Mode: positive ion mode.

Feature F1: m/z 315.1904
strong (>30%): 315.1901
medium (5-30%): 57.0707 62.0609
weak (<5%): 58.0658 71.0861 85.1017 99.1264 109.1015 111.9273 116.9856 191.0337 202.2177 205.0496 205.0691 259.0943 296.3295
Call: Low-mass fragments fit 109.1015 C8H13+, 85.1017 C6H13+, 71.0861 C5H11+, 58.0658 C3H8N+, 57.0707 C4H9+. Energy setting: 27.5.

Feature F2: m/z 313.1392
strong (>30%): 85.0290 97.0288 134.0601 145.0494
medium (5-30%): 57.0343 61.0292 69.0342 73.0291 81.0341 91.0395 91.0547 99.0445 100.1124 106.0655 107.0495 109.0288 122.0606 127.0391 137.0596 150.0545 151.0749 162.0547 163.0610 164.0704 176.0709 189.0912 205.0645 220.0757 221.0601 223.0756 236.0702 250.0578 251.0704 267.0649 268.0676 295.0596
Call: [M+NH4]+ of C14H17NO6; a weak lead is Prulaurasin, N#CC(OC1OC(CO)C(O)C(O)C1O)c1ccccc1 or something close to it. Estimated probability 0.63. Energy setting: 27.5.
Candidates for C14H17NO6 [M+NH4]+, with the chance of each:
- Prulaurasin, N#CC(OC1OC(CO)C(O)C(O)C1O)c1ccccc1 (63%)
- N#CCc1ccc(OC2OC(CO)C(O)C(O)C2O)cc1 (10%)
- [C-]#[N+]C(OC1OC(CO)C(O)C(O)C1O)c1ccccc1 (4%)
- something else (23%)
Peak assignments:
- 57.0343: C3H5O+
- 61.0292: C2H5O2+
- 69.0342: C4H5O+
- 73.0291: C3H5O2+
- 81.0341: C5H5O+
- 85.0290: C4H5O2+
- 91.0395: C3H7O3+
- 91.0547: C7H7+
- 97.0288: C5H5O2+
- 99.0445: C5H7O2+
- 100.1124: C6H14N+
- 106.0655: C7H8N+
- 107.0495: C7H7O+
- 109.0288: C6H5O2+
- 122.0606: C7H8NO+
- 127.0391: C6H7O3+
- 134.0601: C8H8NO+
- 137.0596: C8H9O2+
- 145.0494: C6H9O4+
- 150.0545: C8H8NO2+
- 151.0749: C9H11O2+
- 162.0547: C9H8NO2+
- 163.0610: C6H11O5+
- 164.0704: C9H10NO2+
- 176.0709: C10H10NO2+
- 189.0912: C12H13O2+

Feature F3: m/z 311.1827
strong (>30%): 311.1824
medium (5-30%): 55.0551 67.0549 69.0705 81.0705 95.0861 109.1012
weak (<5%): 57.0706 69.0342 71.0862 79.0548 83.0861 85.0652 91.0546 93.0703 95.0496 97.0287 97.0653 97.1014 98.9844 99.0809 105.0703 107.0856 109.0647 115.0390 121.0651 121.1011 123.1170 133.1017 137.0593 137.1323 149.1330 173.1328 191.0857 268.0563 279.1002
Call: Low-mass fragments fit 173.1328 C13H17+, 149.1330 C11H17+, 137.1323 C10H17+, 133.1017 C10H13+, 123.1170 C9H15+, 121.1011 C9H13+, 115.0390 C5H7O3+, 109.1012 C8H13+, 107.0856 C8H11+, 105.0703 C8H9+, 99.0809 C6H11O+, 97.1014 C7H13+, 97.0653 C6H9O+, 97.0287 C5H5O2+, 95.0861 C7H11+, 95.0496 C6H7O+, 93.0703 C7H9+, 91.0546 C7H7+, 85.0652 C5H9O+, 83.0861 C6H11+, 81.0705 C6H9+, 79.0548 C6H7+, 71.0862 C5H11+, 69.0705 C5H9+, 69.0342 C4H5O+, 67.0549 C5H7+, 57.0706 C4H9+. Candidate ion formulas, none certain: C15H28NaO5+ 0.13. Energy setting: 27.5.

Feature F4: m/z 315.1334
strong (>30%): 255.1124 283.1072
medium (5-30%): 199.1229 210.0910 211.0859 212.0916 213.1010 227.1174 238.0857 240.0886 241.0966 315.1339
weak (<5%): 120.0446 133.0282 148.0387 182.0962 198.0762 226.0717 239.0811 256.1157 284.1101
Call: Ion C17H19N2O4+, likely [M+H]+ of C17H18N2O4; structure open. Estimated probability 0.80. Energy setting: 27.5.
Peak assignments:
- 133.0282: C8H5O2+
- 182.0962: C13H12N+
- 198.0762: C9H12NO4+
- 199.1229: C13H15N2+
- 210.0910: C14H12NO+
- 211.0859: C13H11N2O+
- 212.0916: C10H14NO4+
- 227.1174: C14H15N2O+ (loss of C3H4O3)
- 238.0857: C15H12NO2+ (loss of C2H7NO2)
- 239.0811: C14H11N2O2+ (loss of C3H8O2)
- 240.0886: C14H12N2O2+•
- 241.0966: C14H13N2O2+ (loss of C3H6O2)
- 255.1124: C15H15N2O2+ (loss of C2H4O2)
- 283.1072: C16H15N2O3+ (loss of CH4O)
- 315.1339: C17H19N2O4+ (precursor)

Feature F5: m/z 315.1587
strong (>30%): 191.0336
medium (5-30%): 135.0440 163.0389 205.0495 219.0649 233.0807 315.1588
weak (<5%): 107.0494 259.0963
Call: [M+H]+ of C19H22O4; a weak lead is 8-geranylesculetin, CC(C)=CCCC(C)=CCc1c(O)c(O)cc2ccc(=O)oc12 or something close to it. Estimated probability 0.51. Energy setting: 27.5.
Candidates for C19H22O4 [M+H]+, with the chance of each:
- 8-geranylesculetin, CC(C)=CCCC(C)=CCc1c(O)c(O)cc2ccc(=O)oc12 (42%)
- CC(C)=CCCC(C)=CCc1cc2ccc(=O)oc2c(O)c1O (in silico) (4%)
- CC(C)=CCCC(C)=CCc1c(O)ccc2cc(O)c(=O)oc12 (in silico) (3%)
- something else (51%)
Peak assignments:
- 135.0440: C8H7O2+
- 163.0389: C9H7O3+
- 191.0336: C10H7O4+
- 205.0495: C11H9O4+
- 219.0649: C12H11O4+ (loss of C7H12)
- 233.0807: C13H13O4+ (loss of C6H10)
- 259.0963: C15H15O4+ (loss of C4H8)
- 315.1588: C19H23O4+ (precursor)

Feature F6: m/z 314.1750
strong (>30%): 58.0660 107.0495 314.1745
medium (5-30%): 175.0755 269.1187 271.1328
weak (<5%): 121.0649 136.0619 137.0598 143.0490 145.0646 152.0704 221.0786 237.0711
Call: Likely Lotusine, COc1cc2c(cc1O)CC[N+](C)(C)C2Cc1ccc(O)cc1 or a close isomer (C19H24NO3, [M]+). Likely class: Isoquinolines and derivatives. Estimated probability 0.90. Energy setting: 27.5.
Candidates, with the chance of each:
- Lotusine, COc1cc2c(cc1O)CC[N+](C)(C)C2Cc1ccc(O)cc1 as [M]+ (26%)
- Magnocurarine, COc1cc2c(cc1O)C(Cc1ccc([O-])cc1)[N+](C)(C)CC2 as [M]+ (12%)
- Oblongine, COc1ccc2c(c1O)C(Cc1ccc(O)cc1)[N+](C)(C)CC2 as [M]+ (8%)
- something else (54%)
Peak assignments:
- 58.0660: C3H8N+
- 107.0495: C7H7O+
- 137.0598: C8H9O2+
- 152.0704: C8H10NO2+
- 175.0755: C11H11O2+
- 269.1187: C17H17O3+ (loss of C2H7N)
- 271.1328: C17H19O3+ (loss of C2H5N)
- 314.1745: C19H24NO3+ (precursor)

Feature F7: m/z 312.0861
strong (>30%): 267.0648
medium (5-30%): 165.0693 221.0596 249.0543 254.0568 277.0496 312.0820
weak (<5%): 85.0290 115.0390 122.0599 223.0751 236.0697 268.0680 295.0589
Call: Ion formula probably C17H14NO5+. Estimated probability 0.83. Energy setting: 27.5.
Peak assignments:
- 115.0390: C5H7O3+
- 165.0693: C13H9+
- 221.0596: C15H9O2+ (loss of C2H5NO3)
- 249.0543: C16H9O3+ (loss of CH5NO2)
- 267.0648: C16H11O4+ (loss of CH3NO)
- 277.0496: C17H9O4+ (loss of H2O + NH3)

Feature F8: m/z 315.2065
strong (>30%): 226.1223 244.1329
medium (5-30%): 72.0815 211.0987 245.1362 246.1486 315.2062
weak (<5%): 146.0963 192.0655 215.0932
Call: Candidate ion formulas, none certain: C19H27N2O2+ 0.71. If right, neutral C19H26N2O2, [M+H]+. Under C19H27N2O2+: fragment formulas: 246.1486 C15H20NO2+, 244.1329 C15H18NO2+, 226.1223 C15H16NO+, 72.0815 C4H10N+. Energy setting: 27.5.

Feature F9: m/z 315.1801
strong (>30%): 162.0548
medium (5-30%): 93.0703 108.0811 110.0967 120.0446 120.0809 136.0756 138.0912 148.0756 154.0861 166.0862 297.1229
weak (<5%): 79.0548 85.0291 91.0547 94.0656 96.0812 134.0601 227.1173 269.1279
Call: Low-mass fragments fit 120.0809 C8H10N+, 110.0967 C7H12N+, 108.0811 C7H10N+, 93.0703 C7H9+. Energy setting: 27.5.

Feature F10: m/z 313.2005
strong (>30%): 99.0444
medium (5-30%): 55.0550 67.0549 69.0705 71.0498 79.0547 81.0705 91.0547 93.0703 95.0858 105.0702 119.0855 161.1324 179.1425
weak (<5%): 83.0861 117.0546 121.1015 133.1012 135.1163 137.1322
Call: Ion formula probably C17H29O5+. Estimated probability 0.76. Energy setting: 27.5.
Peak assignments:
- 55.0550: C4H7+
- 67.0549: C5H7+
- 69.0705: C5H9+
- 71.0498: C4H7O+
- 79.0547: C6H7+
- 81.0705: C6H9+
- 91.0547: C7H7+
- 93.0703: C7H9+
- 95.0858: C7H11+
- 99.0444: C5H7O2+
- 105.0702: C8H9+
- 119.0855: C9H11+
- 137.1322: C10H17+
- 161.1324: C12H17+
- 179.1425: C12H19O+

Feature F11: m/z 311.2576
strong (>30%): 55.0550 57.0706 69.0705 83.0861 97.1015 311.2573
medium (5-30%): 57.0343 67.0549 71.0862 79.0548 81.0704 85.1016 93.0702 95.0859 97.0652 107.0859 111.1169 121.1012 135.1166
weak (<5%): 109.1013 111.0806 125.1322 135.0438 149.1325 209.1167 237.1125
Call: A weak lead: MG 16:1, C19H36O4, [M+H-H2O]+. Estimated probability 0.52. Energy setting: 27.5.
Peak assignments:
- 55.0550: C4H7+
- 57.0343: C3H5O+
- 57.0706: C4H9+
- 67.0549: C5H7+
- 69.0705: C5H9+
- 71.0862: C5H11+
- 79.0548: C6H7+
- 81.0704: C6H9+
- 83.0861: C6H11+
- 85.1016: C6H13+
- 93.0702: C7H9+
- 95.0859: C7H11+
- 97.0652: C6H9O+
- 97.1015: C7H13+
- 107.0859: C8H11+
- 109.1013: C8H13+
- 111.1169: C8H15+
- 121.1012: C9H13+
- 125.1322: C9H17+
- 135.1166: C10H15+
- 149.1325: C11H17+
- 311.2573: C19H35O3+ (precursor)

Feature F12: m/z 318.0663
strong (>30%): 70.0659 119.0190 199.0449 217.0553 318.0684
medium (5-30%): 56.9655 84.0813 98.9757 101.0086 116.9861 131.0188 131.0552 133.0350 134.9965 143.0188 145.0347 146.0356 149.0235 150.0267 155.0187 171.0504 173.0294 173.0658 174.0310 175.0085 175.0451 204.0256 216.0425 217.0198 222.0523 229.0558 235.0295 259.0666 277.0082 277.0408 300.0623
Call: Low-mass fragments fit 84.0813 C5H10N+, 70.0659 C4H8N+. Energy setting: 27.5.

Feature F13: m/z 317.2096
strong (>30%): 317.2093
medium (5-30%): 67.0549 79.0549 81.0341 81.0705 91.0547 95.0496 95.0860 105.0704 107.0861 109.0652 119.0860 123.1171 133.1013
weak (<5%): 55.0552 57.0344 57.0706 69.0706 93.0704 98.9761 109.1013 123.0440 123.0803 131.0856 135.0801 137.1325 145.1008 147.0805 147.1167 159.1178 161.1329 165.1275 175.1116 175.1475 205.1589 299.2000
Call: Neutral losses: H2O to 299.2000. Candidate ion formulas, none certain: C20H29O3+ 0.84. Under C20H29O3+: main product ions: 299.2000 C20H27O2+, 205.1589 C14H21O+, 175.1475 C13H19+, 175.1116 C12H15O+, 165.1275 C11H17O+, 161.1329 C12H17+, 159.1178 C12H15+, 147.1167 C11H15+, 147.0805 C10H11O+, 145.1008 C11H13+, 137.1325 C10H17+, 135.0801 C9H11O+, 133.1013 C10H13+, 131.0856 C10H11+, 123.1171 C9H15+, 123.0803 C8H11O+, 123.0440 C7H7O2+, 119.0860 C9H11+, 109.1013 C8H13+, 109.0652 C7H9O+, 107.0861 C8H11+, 105.0704 C8H9+, 95.0860 C7H11+, 95.0496 C6H7O+, 93.0704 C7H9+, 91.0547 C7H7+, 81.0705 C6H9+, 81.0341 C5H5O+, 79.0549 C6H7+, 69.0706 C5H9+, 67.0549 C5H7+, 57.0706 C4H9+, 57.0344 C3H5O+, 55.0552 C4H7+. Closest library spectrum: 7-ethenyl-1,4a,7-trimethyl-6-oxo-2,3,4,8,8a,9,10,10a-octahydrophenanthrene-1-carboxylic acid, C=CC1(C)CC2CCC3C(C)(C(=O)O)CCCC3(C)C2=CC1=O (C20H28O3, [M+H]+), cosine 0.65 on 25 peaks; too weak to name it. Energy setting: 27.5.

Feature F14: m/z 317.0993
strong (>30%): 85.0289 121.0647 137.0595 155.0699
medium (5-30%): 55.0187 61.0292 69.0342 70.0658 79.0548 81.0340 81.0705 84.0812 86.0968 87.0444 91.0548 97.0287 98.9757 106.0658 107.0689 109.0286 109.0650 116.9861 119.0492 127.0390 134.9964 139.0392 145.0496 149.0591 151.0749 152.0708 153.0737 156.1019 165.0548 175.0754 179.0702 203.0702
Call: Low-mass fragments fit 156.1019 C8H14NO2+, 152.0708 C8H10NO2+, 139.0392 C7H7O3+, 127.0390 C6H7O3+, 109.0650 C7H9O+, 109.0286 C6H5O2+, 106.0658 C7H8N+, 97.0287 C5H5O2+, 91.0548 C7H7+, 87.0444 C4H7O2+, 86.0968 C5H12N+, 85.0289 C4H5O2+, 84.0812 C5H10N+, 81.0705 C6H9+, 81.0340 C5H5O+, 79.0548 C6H7+, 70.0658 C4H8N+, 69.0342 C4H5O+, 61.0292 C2H5O2+. Candidate ion formulas, none certain: C12H17N2O8+ 0.13. Energy setting: 27.5.

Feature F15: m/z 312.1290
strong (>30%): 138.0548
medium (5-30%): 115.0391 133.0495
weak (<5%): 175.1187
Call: Ion formula probably C11H22NO9+. Estimated probability 0.54. Energy setting: 27.5.
Candidates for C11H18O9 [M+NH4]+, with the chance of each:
- 6-tuliposide B, C=C(C(=O)OCC1OC(O)C(O)C(O)C1O)C(O)CO (12%)
- Tuliposide B, C=C(C(=O)OC1OC(CO)C(O)C(O)C1O)C(O)CO (3%)
- something else (85%)
Peak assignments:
- 115.0391: C5H7O3+
- 133.0495: C5H9O4+
- 138.0548: C7H8NO2+

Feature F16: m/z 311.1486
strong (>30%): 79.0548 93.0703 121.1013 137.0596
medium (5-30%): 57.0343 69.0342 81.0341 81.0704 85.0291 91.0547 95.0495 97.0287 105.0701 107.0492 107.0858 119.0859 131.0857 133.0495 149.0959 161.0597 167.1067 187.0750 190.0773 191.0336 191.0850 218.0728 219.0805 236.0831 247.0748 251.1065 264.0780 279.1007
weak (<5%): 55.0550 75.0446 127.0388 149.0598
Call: Ion formula probably C16H23O6+. Estimated probability 0.63. Energy setting: 27.5.
Peak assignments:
- 55.0550: C4H7+
- 57.0343: C3H5O+
- 69.0342: C4H5O+
- 75.0446: C3H7O2+
- 79.0548: C6H7+
- 81.0341: C5H5O+
- 81.0704: C6H9+
- 85.0291: C4H5O2+
- 91.0547: C7H7+
- 93.0703: C7H9+
- 95.0495: C6H7O+
- 97.0287: C5H5O2+
- 105.0701: C8H9+
- 107.0492: C7H7O+
- 107.0858: C8H11+
- 119.0859: C9H11+
- 121.1013: C9H13+
- 127.0388: C6H7O3+
- 131.0857: C10H11+
- 133.0495: C5H9O4+
- 137.0596: C8H9O2+
- 149.0598: C9H9O2+
- 149.0959: C10H13O+
- 161.0597: C10H9O2+
- 167.1067: C10H15O2+
- 191.0850: C15H11+

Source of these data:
Organism listed for the study: Clematis chinensis
Acquired on: Q Exactive
Title: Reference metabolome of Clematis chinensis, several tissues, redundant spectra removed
